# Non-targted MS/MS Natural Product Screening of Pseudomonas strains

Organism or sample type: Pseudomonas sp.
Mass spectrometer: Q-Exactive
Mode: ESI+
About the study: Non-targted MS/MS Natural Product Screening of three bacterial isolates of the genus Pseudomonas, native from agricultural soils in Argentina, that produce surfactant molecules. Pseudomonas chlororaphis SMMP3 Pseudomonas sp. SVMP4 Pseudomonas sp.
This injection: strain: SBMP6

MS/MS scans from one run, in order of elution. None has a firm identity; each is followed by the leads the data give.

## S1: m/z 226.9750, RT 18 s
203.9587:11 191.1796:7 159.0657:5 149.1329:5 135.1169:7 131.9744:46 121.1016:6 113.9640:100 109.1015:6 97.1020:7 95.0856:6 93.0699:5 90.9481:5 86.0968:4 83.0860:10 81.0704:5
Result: Likely iron adduct ion: FeC6H7N2O4+.

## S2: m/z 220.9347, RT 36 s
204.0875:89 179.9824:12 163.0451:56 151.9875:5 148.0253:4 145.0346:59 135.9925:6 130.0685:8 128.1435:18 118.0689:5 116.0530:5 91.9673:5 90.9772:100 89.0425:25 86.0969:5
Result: No confident match or formula.

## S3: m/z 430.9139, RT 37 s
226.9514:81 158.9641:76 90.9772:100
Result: Likely salt cluster ion: C6H6O12Na7+.

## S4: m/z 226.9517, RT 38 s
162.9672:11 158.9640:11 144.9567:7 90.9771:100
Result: Likely inorganic or metal-containing ion.

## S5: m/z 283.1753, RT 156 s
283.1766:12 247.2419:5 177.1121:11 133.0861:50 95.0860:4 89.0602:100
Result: [M+H]+ of C12H26O7, probably Hexaethylene glycol, OCCOCCOCCOCCOCCOCCO.
Candidates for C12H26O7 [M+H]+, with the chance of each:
0.90 Hexaethylene glycol, OCCOCCOCCOCCOCCOCCO
0.10 something else
Annotated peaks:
89.0602 C4H9O2+ (piece *CCOCCO)
95.0860 C7H11+
133.0861 C6H13O3+ (piece *CCOCCOCCO)
177.1121 C8H17O4+ (piece *CCOCCOCCOCCO)
283.1766 C12H27O7+ precursor

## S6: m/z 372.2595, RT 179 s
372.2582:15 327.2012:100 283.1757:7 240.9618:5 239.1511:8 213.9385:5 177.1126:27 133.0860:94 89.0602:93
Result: Ion C16H38NO8+, likely [M+NH4]+ of C16H34O8; structure open.
Candidates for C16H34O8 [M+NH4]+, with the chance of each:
0.20 CCOCCOCCOCCOCCOCCOCCOCCO
0.80 something else
Annotated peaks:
89.0602 C4H9O2+
133.0860 C6H13O3+
177.1126 C8H17O4+
283.1757 C12H27O7+
372.2582 C16H38NO8+ precursor

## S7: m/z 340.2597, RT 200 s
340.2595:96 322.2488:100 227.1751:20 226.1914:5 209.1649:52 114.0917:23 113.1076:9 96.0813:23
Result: Composition C18H34N3O3+; not identified further.

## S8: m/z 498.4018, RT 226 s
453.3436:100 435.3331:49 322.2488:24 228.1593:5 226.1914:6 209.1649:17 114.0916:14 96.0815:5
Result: Unassigned.

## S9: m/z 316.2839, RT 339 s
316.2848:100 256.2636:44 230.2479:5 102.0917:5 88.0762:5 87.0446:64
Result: Tentatively 2-[dodecyl(2-hydroxyethyl)amino]ethyl acetate, CCCCCCCCCCCCN(CCO)CCOC(C)=O or a related isomer (C18H37NO3, [M+H]+).
Candidates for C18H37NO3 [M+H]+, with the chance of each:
0.59 2-[dodecyl(2-hydroxyethyl)amino]ethyl acetate, CCCCCCCCCCCCN(CCO)CCOC(C)=O
0.41 something else
Annotated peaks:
87.0446 C4H7O2+
88.0762 C4H10NO+
102.0917 C5H12NO+
230.2479 C14H32NO+
256.2636 C16H34NO+
316.2848 C18H38NO3+ precursor

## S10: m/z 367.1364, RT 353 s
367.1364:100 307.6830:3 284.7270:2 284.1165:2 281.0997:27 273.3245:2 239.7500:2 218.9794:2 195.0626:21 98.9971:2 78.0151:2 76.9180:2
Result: Tentative composition C16H24NaO8+.
Annotated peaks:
195.0626 C8H12NaO4+
281.0997 C12H18NaO6+
367.1364 C16H24NaO8+ precursor

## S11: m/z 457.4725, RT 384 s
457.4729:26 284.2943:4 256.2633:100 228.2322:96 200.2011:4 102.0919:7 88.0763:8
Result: Unknown.

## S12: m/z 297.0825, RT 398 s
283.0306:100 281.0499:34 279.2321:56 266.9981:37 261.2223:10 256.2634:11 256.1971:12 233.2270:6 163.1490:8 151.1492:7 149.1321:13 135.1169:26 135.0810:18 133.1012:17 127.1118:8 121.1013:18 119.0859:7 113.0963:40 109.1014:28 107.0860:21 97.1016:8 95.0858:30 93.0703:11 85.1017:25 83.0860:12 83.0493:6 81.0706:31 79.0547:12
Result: No annotation.

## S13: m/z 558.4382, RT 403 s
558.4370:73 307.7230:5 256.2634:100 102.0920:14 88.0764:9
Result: Unassigned.

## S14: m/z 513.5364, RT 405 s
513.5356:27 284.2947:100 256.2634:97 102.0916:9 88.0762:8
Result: Unassigned.

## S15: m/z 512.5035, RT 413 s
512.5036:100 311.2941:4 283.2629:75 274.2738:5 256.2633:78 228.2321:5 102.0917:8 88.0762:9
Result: Composition C32H66NO3+; not identified further.
